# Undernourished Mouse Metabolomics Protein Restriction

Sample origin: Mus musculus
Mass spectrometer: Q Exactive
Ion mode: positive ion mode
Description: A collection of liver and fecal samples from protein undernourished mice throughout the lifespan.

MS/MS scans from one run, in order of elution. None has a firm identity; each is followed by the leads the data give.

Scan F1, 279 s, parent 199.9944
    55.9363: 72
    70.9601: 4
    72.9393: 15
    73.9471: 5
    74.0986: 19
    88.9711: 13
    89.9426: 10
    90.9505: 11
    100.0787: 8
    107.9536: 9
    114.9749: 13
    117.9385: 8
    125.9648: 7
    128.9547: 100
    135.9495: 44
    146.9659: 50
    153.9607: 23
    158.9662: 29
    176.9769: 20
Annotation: Likely inorganic or metal-containing ion. Confidence 0.80.

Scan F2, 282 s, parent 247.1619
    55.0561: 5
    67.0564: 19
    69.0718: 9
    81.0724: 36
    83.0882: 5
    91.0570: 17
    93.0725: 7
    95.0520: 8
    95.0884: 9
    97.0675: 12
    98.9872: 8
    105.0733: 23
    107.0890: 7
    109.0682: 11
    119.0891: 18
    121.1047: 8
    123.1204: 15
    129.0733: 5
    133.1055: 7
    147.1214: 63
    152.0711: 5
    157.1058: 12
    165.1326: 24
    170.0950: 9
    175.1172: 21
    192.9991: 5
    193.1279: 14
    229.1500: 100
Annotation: Precursor loses H2O to 229.1500.

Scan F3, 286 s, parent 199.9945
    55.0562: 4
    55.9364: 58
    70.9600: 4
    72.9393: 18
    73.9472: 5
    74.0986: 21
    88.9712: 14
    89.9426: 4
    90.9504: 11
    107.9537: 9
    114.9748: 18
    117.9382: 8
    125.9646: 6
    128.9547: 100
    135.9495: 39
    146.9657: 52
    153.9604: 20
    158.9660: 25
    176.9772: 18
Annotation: Likely inorganic or metal-containing ion. Confidence 0.80.

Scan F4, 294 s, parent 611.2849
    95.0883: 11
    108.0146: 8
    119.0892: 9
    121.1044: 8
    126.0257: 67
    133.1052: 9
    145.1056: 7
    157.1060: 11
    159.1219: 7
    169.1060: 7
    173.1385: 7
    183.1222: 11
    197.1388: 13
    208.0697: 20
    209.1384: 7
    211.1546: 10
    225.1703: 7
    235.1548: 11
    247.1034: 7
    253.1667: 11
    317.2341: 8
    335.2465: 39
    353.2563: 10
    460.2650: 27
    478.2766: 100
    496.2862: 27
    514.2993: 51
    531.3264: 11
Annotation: Ion formula probably C33H40N4NaO6+. This ion alone may not settle the call.

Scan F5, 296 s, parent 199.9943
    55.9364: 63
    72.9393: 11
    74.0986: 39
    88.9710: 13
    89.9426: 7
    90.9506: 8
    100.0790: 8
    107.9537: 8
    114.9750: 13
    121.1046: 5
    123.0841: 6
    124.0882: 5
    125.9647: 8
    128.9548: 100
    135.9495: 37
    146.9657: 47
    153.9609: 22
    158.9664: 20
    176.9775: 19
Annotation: Likely inorganic or metal-containing ion. Confidence 0.80.

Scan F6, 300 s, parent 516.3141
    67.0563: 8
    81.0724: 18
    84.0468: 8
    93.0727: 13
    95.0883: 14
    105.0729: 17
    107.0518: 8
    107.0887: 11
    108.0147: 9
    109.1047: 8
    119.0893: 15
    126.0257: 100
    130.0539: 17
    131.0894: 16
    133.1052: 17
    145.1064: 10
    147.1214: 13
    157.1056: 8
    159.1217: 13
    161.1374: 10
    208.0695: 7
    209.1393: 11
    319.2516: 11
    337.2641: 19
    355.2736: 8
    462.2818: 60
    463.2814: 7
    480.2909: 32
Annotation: Precursor loses 2 H2O to 480.2909, 3 H2O to 462.2818.

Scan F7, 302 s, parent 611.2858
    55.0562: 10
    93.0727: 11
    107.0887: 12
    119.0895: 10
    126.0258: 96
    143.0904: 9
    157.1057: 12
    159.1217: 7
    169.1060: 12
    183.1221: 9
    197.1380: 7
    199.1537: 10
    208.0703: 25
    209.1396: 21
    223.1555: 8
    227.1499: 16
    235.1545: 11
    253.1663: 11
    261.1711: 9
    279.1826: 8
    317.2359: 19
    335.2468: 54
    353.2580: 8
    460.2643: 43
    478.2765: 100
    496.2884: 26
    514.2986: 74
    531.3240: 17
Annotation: Ion formula probably C33H40N4NaO6+. This ion alone may not settle the call.

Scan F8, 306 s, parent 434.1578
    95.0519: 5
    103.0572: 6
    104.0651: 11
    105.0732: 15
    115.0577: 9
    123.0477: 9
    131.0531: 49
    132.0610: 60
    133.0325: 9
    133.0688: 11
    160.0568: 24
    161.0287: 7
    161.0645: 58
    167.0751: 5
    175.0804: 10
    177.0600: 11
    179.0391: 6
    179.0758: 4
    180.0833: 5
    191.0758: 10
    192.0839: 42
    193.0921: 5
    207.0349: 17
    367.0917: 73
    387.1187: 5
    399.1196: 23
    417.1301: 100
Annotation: Precursor loses NH3 to 417.1301, H2O + NH3 to 399.1196.

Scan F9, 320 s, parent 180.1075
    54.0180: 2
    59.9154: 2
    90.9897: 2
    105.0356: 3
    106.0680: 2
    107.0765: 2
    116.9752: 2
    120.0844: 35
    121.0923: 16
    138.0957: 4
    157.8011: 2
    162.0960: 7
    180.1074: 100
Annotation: Precursor loses H2O to 162.0960, C2H2O to 138.0957.

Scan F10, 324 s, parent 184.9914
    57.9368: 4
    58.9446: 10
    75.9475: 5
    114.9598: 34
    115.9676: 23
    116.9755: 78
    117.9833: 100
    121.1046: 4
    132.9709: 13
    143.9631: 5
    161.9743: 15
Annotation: Likely inorganic or metal-containing ion. Confidence 0.80.

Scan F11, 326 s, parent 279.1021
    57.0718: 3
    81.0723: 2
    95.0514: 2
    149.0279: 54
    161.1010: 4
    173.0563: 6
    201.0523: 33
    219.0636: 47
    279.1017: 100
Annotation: Ion formula probably C10H19N2O5S+. This spectrum alone may not be enough to confirm it.

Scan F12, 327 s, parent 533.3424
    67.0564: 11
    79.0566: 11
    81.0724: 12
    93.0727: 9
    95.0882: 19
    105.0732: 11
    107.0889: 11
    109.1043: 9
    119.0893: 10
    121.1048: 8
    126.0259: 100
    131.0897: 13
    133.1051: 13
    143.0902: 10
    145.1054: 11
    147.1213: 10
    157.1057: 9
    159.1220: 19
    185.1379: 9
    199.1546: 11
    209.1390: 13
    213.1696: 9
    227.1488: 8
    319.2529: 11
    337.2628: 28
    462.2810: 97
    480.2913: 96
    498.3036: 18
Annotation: Precursor loses H2O + NH3 to 498.3036.

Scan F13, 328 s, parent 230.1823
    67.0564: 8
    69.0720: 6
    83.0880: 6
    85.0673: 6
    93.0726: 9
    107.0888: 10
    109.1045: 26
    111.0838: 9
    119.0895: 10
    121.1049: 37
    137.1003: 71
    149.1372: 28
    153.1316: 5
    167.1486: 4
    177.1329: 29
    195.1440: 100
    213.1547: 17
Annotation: Precursor loses NH3 to 213.1547, H2O + NH3 to 195.1440.

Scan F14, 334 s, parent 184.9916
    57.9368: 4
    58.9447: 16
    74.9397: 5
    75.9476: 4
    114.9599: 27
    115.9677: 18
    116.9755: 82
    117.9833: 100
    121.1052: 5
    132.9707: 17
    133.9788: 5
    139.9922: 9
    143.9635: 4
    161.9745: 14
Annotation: Likely inorganic or metal-containing ion. Confidence 0.80.

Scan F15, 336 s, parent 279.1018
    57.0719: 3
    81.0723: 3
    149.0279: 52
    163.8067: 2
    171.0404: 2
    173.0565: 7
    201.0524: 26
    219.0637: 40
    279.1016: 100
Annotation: Ion formula probably C10H19N2O5S+. This spectrum alone may not be enough to confirm it.
